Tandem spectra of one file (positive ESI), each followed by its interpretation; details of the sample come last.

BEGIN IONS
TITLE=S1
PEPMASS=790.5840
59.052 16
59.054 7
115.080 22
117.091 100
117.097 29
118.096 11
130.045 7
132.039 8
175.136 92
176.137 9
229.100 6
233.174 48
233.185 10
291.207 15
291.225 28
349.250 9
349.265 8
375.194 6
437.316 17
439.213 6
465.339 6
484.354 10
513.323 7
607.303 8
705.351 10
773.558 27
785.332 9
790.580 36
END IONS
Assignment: Best ion formula, uncertain: C39H84NO14+. Observed at 9.9 min.
Assigned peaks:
m/z 790.580 precursor
m/z 773.558 C39H81O14+ loss of NH3
m/z 349.250 C25H33O+
m/z 233.174 C12H25O4+
m/z 229.100 C18H13+
m/z 117.091 C6H13O2+

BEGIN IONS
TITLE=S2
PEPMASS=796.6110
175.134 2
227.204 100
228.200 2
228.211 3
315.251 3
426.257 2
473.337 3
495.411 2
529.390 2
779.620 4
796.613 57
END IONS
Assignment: The ion is C42H86NO12+. Some main peaks are unassigned, so the spectrum may be mixed. Observed at 13.4 min.

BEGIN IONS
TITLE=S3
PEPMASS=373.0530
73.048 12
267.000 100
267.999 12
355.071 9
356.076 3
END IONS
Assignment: Reads as siloxane background ion. Observed at 11.1 min.

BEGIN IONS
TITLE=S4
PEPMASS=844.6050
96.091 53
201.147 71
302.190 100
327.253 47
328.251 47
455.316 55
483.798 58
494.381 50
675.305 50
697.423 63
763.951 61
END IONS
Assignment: Best ion formula, uncertain: C46H87NO10P+. Observed at 13.5 min.

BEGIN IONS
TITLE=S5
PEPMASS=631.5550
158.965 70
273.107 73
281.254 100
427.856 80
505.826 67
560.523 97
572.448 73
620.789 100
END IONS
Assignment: Reads as inorganic or metal-containing ion. Observed at 15.4 min.

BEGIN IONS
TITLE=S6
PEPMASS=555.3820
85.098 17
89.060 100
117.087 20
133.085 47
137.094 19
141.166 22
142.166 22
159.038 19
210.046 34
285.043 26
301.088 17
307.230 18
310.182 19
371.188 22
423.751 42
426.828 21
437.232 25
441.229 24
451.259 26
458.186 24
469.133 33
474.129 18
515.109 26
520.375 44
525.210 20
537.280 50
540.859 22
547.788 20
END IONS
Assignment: Best ion formula, uncertain: C27H51N6O6+. The call may need more than this one scan. Observed at 9.6 min.

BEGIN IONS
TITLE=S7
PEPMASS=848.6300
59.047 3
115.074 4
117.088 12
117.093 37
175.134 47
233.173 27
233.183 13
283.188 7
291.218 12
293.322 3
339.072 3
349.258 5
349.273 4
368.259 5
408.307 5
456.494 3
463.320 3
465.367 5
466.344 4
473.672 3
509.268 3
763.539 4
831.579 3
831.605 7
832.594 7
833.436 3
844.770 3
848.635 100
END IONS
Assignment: Best ion formula, uncertain: C42H90NO15+. Observed at 10.3 min.
Chance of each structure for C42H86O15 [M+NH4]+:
CC(O)COC(C)COC(C)COC(C)COC(C)COC(C)COC(C)COC(C)COC(C)COC(C)COC(C)COC(C)COC(C)COC(C)CO, p=0.20
none of these, p=0.80
Assigned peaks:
m/z 848.635 precursor
m/z 832.594 C41H86NO15+ loss of CH4
m/z 831.605 C42H87O15+ loss of NH3
m/z 463.320 C31H43O3+
m/z 368.259 C24H34NO2+
m/z 349.273 C22H37O3+
m/z 349.258 C18H37O6+
m/z 293.322 C21H41+
m/z 291.218 C15H31O5+
m/z 283.188 C16H27O4+
m/z 233.173 C12H25O4+
m/z 175.134 C9H19O3+
m/z 115.074 C6H11O2+

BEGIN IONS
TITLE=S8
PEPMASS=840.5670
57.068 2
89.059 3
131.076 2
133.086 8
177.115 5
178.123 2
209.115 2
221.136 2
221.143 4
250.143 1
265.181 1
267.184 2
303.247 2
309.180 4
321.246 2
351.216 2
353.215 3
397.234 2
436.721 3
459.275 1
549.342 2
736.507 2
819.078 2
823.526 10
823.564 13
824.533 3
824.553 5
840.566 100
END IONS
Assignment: Best ion formula, uncertain: C42H82NO15+. A better scan would help confirm this. Observed at 9.8 min.
Assigned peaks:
m/z 840.566 precursor
m/z 824.533 C41H78NO15+ loss of CH4
m/z 459.275 C27H39O6+
m/z 397.234 C25H33O4+
m/z 353.215 C16H33O8+
m/z 351.216 C20H31O5+
m/z 265.181 C16H25O3+
m/z 250.143 C14H20NO3+
m/z 178.123 C11H16NO+
m/z 133.086 C6H13O3+
m/z 89.059 C4H9O2+

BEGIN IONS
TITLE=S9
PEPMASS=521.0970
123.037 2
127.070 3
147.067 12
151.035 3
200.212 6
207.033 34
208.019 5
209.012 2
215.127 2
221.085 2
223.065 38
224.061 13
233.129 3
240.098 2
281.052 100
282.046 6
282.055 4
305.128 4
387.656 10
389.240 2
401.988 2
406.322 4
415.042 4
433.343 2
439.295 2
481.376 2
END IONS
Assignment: Reads as siloxane background ion. Observed at 13.1 min.

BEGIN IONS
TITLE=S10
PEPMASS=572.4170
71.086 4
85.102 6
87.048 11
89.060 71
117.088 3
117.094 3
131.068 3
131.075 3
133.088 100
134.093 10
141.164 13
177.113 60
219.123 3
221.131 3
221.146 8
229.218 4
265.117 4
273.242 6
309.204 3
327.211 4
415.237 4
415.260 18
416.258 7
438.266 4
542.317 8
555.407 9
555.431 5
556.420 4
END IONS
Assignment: Best ion formula, uncertain: C31H58NO8+. A better scan would help confirm this. Observed at 9.5 min.
Assigned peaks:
m/z 273.242 C16H33O3+
m/z 141.164 C10H21+
m/z 85.102 C6H13+
m/z 71.086 C5H11+

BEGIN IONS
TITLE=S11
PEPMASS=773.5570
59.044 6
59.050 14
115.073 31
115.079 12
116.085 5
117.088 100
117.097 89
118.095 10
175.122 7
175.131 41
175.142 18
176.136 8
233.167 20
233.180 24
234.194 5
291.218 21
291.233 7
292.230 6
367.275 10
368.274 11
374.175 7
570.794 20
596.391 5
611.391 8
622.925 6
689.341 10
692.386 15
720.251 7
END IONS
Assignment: Best ion formula, uncertain: C39H81O14+. This ion alone may not settle the call. Some main peaks are unassigned, so the spectrum may be mixed. Observed at 9.9 min.

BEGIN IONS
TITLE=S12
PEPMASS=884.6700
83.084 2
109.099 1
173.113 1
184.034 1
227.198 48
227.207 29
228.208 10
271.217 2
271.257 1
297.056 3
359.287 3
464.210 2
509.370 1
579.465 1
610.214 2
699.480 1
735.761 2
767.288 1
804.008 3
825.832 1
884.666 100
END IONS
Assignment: Best ion formula, uncertain: C46H94NO14+. A better scan would help confirm this. Observed at 13.4 min.

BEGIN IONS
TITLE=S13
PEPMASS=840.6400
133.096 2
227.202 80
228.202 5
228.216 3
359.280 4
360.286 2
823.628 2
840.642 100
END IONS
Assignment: Likely CCCCCCCCCCCC(=O)OCCOCCOCCOCCOCCOCCOCCOCCOCCOCCOC(=O)CCCCCCCCCCC or a close isomer (C44H86O13, [M+NH4]+). Observed at 13.4 min.
Chance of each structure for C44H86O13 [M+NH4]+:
CCCCCCCCCCCC(=O)OCCOCCOCCOCCOCCOCCOCCOCCOCCOCCOC(=O)CCCCCCCCCCC, p=0.79
none of these, p=0.21
Assigned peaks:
m/z 840.642 precursor
m/z 359.280 C20H39O5+
m/z 227.202 C14H27O2+

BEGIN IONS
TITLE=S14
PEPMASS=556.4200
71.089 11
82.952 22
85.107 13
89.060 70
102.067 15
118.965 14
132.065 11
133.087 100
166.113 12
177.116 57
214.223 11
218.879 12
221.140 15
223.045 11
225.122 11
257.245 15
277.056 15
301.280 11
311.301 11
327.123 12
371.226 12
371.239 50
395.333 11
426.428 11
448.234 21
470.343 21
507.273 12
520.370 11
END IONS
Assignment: Best ion formula, uncertain: C31H58NO7+. Observed at 10.6 min.
Assigned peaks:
m/z 426.428 C27H56NO2+ loss of C4H2O5
m/z 395.333 C28H43O+ loss of C3H15NO6
m/z 371.239 C20H35O6+ loss of C11H23NO
m/z 132.065 C5H10NO3+

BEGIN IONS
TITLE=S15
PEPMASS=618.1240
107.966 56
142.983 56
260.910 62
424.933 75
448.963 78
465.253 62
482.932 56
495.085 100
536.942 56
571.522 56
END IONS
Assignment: Reads as inorganic or metal-containing ion. Observed at 15.8 min.

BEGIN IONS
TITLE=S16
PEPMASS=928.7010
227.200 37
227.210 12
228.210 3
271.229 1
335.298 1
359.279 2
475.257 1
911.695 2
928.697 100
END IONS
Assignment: Best ion formula, uncertain: C48H98NO15+. A better scan would help confirm this. Observed at 13.3 min.
Chance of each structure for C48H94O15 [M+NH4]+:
CCCCCCCCCCCC(=O)OCCOCCOCCOCCOCCOCCOCCOCCOCCOCCOCCOCCOC(=O)CCCCCCCCCCC, p=0.26
none of these, p=0.74
Assigned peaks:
m/z 928.697 precursor
m/z 359.279 C20H39O5+
m/z 227.200 C14H27O2+

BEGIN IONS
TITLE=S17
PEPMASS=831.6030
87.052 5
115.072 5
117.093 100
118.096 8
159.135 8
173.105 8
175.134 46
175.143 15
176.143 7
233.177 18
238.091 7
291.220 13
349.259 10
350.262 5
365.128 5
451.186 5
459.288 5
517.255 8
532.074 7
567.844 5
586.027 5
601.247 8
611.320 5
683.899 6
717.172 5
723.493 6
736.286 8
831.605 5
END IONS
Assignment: C42H87O15+; most likely C42H86O15 as [M+H]+. No structure assigned. Some main peaks are unassigned, so the spectrum may be mixed. Observed at 10.3 min.

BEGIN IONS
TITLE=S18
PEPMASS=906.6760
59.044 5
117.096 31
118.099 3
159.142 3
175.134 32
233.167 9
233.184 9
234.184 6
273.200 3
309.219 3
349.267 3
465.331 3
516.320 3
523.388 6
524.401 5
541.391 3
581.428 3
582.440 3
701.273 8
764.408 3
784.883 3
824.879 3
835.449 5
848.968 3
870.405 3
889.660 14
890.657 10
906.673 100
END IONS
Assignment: Best ion formula, uncertain: C45H96NO16+. A better scan would help confirm this. Observed at 10.7 min.

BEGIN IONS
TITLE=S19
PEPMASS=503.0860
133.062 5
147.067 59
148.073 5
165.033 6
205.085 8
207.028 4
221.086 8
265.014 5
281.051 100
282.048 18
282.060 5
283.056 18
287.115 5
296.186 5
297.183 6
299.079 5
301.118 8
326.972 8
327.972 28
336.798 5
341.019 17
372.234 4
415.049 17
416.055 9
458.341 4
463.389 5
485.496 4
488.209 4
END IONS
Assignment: Reads as siloxane background ion. Observed at 14.6 min.

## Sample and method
Source given for the study: cover crops
Preparation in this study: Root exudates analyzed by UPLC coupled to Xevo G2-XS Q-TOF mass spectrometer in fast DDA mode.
Material: root exudate
Dataset: CoverCrop RootExudates LCMS/MS DDA
MassIVE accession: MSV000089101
